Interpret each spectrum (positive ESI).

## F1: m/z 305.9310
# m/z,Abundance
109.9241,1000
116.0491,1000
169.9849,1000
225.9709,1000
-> Reads as inorganic or metal-containing ion. The spectrum may be mixed. RT = 22 s

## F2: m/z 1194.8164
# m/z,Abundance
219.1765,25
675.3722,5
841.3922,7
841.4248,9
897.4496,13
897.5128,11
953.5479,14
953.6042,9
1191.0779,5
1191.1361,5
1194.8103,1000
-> Ion formula probably C73H112NO12+. RT = 27 s

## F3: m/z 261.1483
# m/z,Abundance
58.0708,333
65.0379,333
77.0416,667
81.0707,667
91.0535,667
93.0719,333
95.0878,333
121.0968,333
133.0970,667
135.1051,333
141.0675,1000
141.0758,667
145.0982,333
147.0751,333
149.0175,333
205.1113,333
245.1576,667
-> Ion formula probably C16H21O3+. Some main peaks are unassigned, so the spectrum may be mixed. RT = 29 s

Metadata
Sample origin: Homo sapiens
Mass spectrometer: ABI Sciex 6600 TripleTOF
Material: Cultured cells
Strain: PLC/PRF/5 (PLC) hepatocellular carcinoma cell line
Genotype: circLARP2 knockout
Sample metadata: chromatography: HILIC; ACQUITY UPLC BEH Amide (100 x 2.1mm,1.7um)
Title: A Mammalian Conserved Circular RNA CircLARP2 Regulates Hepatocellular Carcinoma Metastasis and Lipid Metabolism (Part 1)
